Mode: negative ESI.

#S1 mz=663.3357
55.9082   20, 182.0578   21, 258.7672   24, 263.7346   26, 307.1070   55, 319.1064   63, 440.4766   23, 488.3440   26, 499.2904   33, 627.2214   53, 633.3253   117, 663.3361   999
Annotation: Best ion formula, uncertain: C33H52NaO12-. This ion alone may not settle the call.

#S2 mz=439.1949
70.9971   15, 72.9932   28 C2HO3-, 75.0090   16 C2H3O3-, 79.9683   16, 85.0296   36 C4H5O2-, 92.9280   44, 95.0139   26 C5H3O2-, 112.0166   24 C5H4O3-•, 113.0245   117 C5H5O3-, 133.0148   24 C4H5O5-, 154.9965   37 C4H4NaO5-, 176.9886   18, 192.9588   56, 193.0356   39 C6H9O7-, 261.1474   20 C14H22NaO3-, 263.1632   69 C14H24NaO3-, 274.9778   17, 305.8919   16, 312.0971   22, 321.1690   63 C16H26NaO5-, 389.0460   17, 395.1704   30, 395.2600   18, 398.9850   21, 439.1955   999 C20H32NaO9- precursor
Annotation: Likely formula C20H34O9 ([M+Na-2H]-, ion C20H32NaO9-). This ion alone may not settle the call. Estimated probability 0.90.

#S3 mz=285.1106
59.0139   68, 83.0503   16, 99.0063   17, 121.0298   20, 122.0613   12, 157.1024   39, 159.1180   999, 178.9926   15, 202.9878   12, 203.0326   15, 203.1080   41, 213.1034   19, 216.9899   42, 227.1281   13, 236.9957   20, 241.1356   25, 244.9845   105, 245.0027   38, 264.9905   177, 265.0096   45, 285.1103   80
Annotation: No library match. Formula candidates: C15H16F3O2- 0.18.

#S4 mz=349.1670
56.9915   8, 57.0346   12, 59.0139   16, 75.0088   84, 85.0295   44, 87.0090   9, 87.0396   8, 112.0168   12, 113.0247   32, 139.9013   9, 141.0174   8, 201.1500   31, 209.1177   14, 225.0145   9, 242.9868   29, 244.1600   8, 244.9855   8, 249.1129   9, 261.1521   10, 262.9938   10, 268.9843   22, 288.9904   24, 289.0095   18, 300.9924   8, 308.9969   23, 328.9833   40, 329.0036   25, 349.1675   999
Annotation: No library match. Formula: undetermined.

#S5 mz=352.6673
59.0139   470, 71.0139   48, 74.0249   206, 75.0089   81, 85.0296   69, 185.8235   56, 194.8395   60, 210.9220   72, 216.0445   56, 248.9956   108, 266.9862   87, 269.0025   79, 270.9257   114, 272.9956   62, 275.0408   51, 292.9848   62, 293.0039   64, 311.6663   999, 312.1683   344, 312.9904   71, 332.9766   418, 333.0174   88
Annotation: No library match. Formula: undetermined.

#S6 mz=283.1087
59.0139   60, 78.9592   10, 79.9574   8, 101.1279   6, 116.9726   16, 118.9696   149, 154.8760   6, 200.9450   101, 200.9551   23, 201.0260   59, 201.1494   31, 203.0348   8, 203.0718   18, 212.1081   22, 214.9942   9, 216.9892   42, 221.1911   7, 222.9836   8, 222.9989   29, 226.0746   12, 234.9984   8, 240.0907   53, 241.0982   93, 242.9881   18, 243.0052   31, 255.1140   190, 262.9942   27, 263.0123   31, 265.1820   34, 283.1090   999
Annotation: Best ion formula, uncertain: C16H15N2O3-.

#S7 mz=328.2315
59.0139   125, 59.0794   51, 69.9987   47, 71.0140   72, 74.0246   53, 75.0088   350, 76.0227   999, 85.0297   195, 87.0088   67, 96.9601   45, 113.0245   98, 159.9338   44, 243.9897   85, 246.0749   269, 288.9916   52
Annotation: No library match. Formula: undetermined.

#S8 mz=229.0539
79.9574   93, 149.0972   425 C10H13O-, 229.0540   999 C10H13O4S- precursor
Annotation: Likely formula C10H14O4S ([M-H]-, ion C10H13O4S-). Class: Organic sulfuric acids and derivatives. Estimated probability 1.00.
Candidates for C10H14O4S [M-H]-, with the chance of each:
thymol sulfate, Cc1ccc(C(C)C)c(OS(=O)(=O)O)c1 0.10
(4-tert-butylphenyl) hydrogen sulfate, CC(C)(C)c1ccc(OS(=O)(=O)O)cc1 (in silico) 0.03
not listed 0.87
